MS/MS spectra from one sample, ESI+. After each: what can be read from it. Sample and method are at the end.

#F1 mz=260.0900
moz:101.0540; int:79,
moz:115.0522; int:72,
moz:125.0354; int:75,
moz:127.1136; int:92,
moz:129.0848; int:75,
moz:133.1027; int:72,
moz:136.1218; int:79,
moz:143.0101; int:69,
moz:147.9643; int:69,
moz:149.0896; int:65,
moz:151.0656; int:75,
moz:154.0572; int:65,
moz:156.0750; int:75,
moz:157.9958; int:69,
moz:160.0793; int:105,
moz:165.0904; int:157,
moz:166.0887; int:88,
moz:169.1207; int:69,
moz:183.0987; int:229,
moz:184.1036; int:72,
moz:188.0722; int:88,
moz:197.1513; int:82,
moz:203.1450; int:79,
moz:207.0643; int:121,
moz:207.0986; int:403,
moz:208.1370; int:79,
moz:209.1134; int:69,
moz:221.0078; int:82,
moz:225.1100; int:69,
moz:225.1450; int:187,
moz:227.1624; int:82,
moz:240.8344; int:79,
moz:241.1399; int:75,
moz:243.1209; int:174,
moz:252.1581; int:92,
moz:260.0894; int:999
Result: The ion is C12H15NNaO4+. This ion alone may not settle the call. Retention 2.7 min.

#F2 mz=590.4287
moz:101.0573; int:226; assignment:C5H9O2+,
moz:107.0483; int:94; assignment:C7H7O+,
moz:111.0429; int:451; assignment:C6H7O2+,
moz:112.0483; int:214,
moz:129.0544; int:247; assignment:C6H9O3+,
moz:183.1038; int:89,
moz:197.1153; int:87; assignment:C11H17O3+,
moz:201.1133; int:143,
moz:215.1275; int:174; assignment:C11H19O4+,
moz:216.1310; int:108,
moz:255.1968; int:85,
moz:273.1694; int:395; assignment:C14H25O5+,
moz:274.1722; int:78,
moz:283.2253; int:80; assignment:C17H31O3+,
moz:301.1999; int:282; assignment:C16H29O5+,
moz:341.2673; int:663; assignment:C20H37O4+,
moz:342.2689; int:172,
moz:343.1712; int:176,
moz:355.2838; int:571; assignment:C21H39O4+,
moz:356.2834; int:273,
moz:359.2794; int:167; assignment:C20H39O5+,
moz:373.2913; int:80; assignment:C21H41O5+,
moz:374.2837; int:89; assignment:C20H40NO5+,
moz:401.2155; int:437,
moz:402.2166; int:78,
moz:429.2484; int:472,
moz:430.2539; int:120,
moz:469.3176; int:108,
moz:487.3271; int:80; assignment:C26H47O8+,
moz:555.3872; int:884; assignment:C31H55O8+ (loss of H2O + NH3),
moz:556.3858; int:308; assignment:C30H54NO8+ (loss of CH6O),
moz:557.3925; int:160,
moz:573.3969; int:999; assignment:C31H57O9+ (loss of NH3),
moz:574.4006; int:186,
moz:588.3541; int:80,
moz:590.4258; int:71; assignment:C31H60NO9+ (precursor)
Result: Best ion formula, uncertain: C31H60NO9+. Estimated probability 0.88. Retention 7.5 min.

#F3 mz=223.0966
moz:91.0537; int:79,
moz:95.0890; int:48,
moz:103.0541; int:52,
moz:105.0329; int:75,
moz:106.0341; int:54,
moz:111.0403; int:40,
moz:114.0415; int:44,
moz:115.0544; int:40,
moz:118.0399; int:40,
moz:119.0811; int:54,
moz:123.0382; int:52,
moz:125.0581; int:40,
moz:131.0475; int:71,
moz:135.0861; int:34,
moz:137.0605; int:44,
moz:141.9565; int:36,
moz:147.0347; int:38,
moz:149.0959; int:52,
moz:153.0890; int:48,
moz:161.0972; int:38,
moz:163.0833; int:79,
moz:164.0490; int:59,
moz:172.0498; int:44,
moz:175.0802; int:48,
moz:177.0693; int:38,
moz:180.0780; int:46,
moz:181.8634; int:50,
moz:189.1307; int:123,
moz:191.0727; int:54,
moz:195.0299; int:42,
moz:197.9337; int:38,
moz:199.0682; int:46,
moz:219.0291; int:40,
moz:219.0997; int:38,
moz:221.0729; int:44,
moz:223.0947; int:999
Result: Best ion formula, uncertain: C12H15O4+. Retention 2.3 min.

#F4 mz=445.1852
moz:97.0885; int:45,
moz:105.0336; int:45; assignment:C7H5O+,
moz:137.0558; int:47; assignment:C6H10NaO2+,
moz:153.0200; int:45,
moz:165.0168; int:54,
moz:167.0652; int:72; assignment:C7H12NaO3+,
moz:181.1267; int:45,
moz:185.1131; int:63; assignment:C8H18NaO3+,
moz:189.0522; int:83,
moz:205.0678; int:56,
moz:213.0532; int:52,
moz:215.0602; int:56,
moz:225.0427; int:54,
moz:235.1022; int:63,
moz:235.1327; int:58; assignment:C14H19O3+,
moz:239.1280; int:49; assignment:C13H19O4+,
moz:248.0642; int:47,
moz:249.0757; int:49; assignment:C13H13O5+,
moz:259.0457; int:56; assignment:C10H11O8+,
moz:261.1106; int:47,
moz:263.0836; int:47,
moz:264.0713; int:52,
moz:270.0951; int:47,
moz:272.1050; int:54,
moz:282.1862; int:52,
moz:311.1232; int:47,
moz:312.1234; int:49,
moz:314.1147; int:65,
moz:329.1027; int:54,
moz:331.1183; int:123; assignment:C18H19O6+,
moz:346.1578; int:56,
moz:353.1671; int:58; assignment:C20H26NaO4+ (loss of C2H4O4),
moz:358.2162; int:52,
moz:379.1489; int:56,
moz:427.2264; int:65,
moz:445.1814; int:999; assignment:C22H30NaO8+ (precursor)
Result: Best ion formula, uncertain: C22H30NaO8+. This ion alone may not settle the call. Estimated probability 0.66. Retention 3.0 min.

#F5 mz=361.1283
moz:94.0450; int:55,
moz:105.0320; int:201; assignment:C7H5O+,
moz:106.0370; int:95,
moz:123.0426; int:80; assignment:C7H7O2+,
moz:123.0823; int:46,
moz:131.1053; int:59; assignment:C7H15O2+,
moz:132.0220; int:49,
moz:149.0182; int:72,
moz:163.0738; int:999; assignment:C10H11O2+,
moz:164.0570; int:49,
moz:164.0769; int:141,
moz:165.0790; int:46,
moz:167.0689; int:87; assignment:C9H11O3+,
moz:168.0984; int:55,
moz:180.0714; int:51,
moz:187.1291; int:57,
moz:194.0261; int:46,
moz:199.0703; int:51,
moz:208.1055; int:46,
moz:208.1428; int:49,
moz:210.0690; int:49,
moz:215.0656; int:74,
moz:217.1910; int:49,
moz:221.0620; int:53; assignment:C8H13O7+,
moz:224.0414; int:46,
moz:225.0458; int:46,
moz:296.0762; int:49,
moz:309.1998; int:80,
moz:323.2039; int:57,
moz:329.0999; int:370; assignment:C18H17O6+ (loss of CH4O),
moz:330.1061; int:110,
moz:333.1309; int:135; assignment:C18H21O6+ (loss of CO),
moz:336.0955; int:59,
moz:345.2449; int:51,
moz:359.1209; int:999,
moz:361.1257; int:177
Result: Best ion formula, uncertain: C19H21O7+. The call may need more than this one scan. Estimated probability 0.53. Retention 3.7 min.

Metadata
Source: Homo sapiens
Instrument: maXis
Preparation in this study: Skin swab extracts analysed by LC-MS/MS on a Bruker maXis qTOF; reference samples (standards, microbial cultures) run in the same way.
This injection: material: skin swab
Data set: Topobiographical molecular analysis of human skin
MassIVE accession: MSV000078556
